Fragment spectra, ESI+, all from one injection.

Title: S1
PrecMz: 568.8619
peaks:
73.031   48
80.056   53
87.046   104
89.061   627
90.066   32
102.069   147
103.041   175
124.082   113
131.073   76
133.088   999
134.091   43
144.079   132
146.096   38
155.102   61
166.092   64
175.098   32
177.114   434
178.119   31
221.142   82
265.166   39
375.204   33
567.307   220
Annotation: By mass alone: 89.061 C4H9O2+, 87.046 C4H7O2+. Often a marker: 89.061 (polyethylene glycol unit); isomers are possible. Retention 4.6 min.

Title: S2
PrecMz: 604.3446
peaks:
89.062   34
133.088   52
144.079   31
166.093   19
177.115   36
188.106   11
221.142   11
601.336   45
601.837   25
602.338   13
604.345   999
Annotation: Best ion formula, uncertain: C31H51NNaO9+. Another ion of the same compound would help confirm this. Retention 4.6 min.

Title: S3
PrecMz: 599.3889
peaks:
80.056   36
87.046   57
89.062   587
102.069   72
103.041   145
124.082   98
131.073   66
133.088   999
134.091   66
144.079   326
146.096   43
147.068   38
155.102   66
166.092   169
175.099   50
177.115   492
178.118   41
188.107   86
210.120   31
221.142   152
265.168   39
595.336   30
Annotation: Best ion formula, uncertain: C31H55N2O9+. Another ion of the same compound would help confirm this. Retention 4.6 min.
Annotated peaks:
103.041: C4H7O3+
146.096: C10H12N+
188.107: C12H14NO+

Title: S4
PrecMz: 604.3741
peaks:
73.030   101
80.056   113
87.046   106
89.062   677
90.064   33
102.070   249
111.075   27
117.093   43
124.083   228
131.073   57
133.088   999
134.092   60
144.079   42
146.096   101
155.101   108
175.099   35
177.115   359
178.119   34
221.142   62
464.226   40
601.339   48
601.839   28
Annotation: By mass alone: 87.046 C4H7O2+, 73.030 C3H5O2+. Retention 4.6 min.

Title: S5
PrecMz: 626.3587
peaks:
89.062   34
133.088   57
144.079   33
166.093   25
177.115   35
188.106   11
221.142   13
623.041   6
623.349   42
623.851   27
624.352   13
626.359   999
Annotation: Best ion formula, uncertain: C34H49N4O7+. The selected precursor is its M+1 isotope peak. Retention 4.6 min.

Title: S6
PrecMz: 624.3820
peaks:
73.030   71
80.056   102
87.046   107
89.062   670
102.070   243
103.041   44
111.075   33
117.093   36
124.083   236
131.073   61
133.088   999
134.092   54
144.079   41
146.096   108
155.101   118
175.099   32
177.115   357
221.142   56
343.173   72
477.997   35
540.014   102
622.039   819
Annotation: By mass alone: 87.046 C4H7O2+, 73.030 C3H5O2+. Retention 4.6 min.

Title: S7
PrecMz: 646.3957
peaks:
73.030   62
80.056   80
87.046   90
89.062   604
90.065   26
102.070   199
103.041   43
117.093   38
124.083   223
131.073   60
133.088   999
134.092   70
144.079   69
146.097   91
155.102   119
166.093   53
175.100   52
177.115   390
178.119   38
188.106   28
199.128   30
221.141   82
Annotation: Best ion formula, uncertain: C29H60NO14+. This spectrum alone may not be enough to confirm it. Retention 4.7 min.
Annotated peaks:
87.046: C4H7O2+

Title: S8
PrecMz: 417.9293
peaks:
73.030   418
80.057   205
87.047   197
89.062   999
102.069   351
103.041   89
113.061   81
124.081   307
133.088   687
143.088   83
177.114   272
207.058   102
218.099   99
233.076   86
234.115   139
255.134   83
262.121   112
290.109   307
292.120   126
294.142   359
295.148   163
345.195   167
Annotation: By mass alone: 89.062 C4H9O2+, 73.030 C3H5O2+. Often a marker: 89.062 (polyethylene glycol unit); isomers are possible. Retention 4.7 min.

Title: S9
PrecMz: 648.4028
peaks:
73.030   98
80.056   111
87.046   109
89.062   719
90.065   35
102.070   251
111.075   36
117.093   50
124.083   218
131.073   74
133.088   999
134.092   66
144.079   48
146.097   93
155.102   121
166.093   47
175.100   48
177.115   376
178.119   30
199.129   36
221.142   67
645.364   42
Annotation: By mass alone: 87.046 C4H7O2+, 73.030 C3H5O2+. Retention 4.7 min.

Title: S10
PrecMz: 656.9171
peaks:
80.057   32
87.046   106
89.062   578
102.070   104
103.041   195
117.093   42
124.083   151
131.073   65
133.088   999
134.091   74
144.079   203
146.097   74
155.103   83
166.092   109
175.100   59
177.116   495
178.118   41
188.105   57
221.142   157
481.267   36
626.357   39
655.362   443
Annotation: By mass alone: 146.097 C10H12N+, 87.046 C4H7O2+. Retention 4.7 min.

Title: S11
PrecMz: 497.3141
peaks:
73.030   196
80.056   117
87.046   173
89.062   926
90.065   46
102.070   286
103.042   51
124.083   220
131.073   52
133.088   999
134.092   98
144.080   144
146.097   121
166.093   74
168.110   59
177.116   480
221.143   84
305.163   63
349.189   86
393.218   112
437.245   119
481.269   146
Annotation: By mass alone: 146.097 C10H12N+, 87.046 C4H7O2+, 73.030 C3H5O2+. Retention 4.8 min.

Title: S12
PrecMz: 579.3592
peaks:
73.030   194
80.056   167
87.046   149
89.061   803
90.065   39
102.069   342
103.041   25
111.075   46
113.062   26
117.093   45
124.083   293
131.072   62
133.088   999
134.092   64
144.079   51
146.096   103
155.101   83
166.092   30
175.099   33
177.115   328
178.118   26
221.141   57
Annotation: By mass alone: 89.061 C4H9O2+, 73.030 C3H5O2+. Often a marker: 89.061 (polyethylene glycol unit); isomers are possible. Retention 4.9 min.

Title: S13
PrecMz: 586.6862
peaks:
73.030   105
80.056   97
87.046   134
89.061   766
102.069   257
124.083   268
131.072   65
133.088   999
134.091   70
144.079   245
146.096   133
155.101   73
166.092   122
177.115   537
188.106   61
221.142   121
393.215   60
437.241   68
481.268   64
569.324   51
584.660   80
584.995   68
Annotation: By mass alone: 89.061 C4H9O2+, 87.046 C4H7O2+, 73.030 C3H5O2+. Often a marker: 89.061 (polyethylene glycol unit); isomers are possible. Retention 4.9 min.

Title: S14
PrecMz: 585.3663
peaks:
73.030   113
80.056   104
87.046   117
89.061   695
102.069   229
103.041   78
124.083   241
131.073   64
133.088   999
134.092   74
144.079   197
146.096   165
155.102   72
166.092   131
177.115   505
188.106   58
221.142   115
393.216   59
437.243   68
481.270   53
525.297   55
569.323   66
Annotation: By mass alone: 89.061 C4H9O2+, 87.046 C4H7O2+, 73.030 C3H5O2+. Often a marker: 89.061 (polyethylene glycol unit); isomers are possible. Retention 4.9 min.

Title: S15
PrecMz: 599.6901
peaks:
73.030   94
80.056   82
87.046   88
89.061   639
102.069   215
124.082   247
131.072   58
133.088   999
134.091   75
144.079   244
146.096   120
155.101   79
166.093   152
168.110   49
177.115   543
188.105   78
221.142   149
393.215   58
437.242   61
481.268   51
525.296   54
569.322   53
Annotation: By mass alone: 89.061 C4H9O2+, 73.030 C3H5O2+. Often a marker: 89.061 (polyethylene glycol unit); isomers are possible. Retention 4.9 min.

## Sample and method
Source: Homo sapiens
MS platform: maXis
Method: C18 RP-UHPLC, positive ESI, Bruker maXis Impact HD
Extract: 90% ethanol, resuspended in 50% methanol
Material: feces (swab extract)
Data set: feeding study
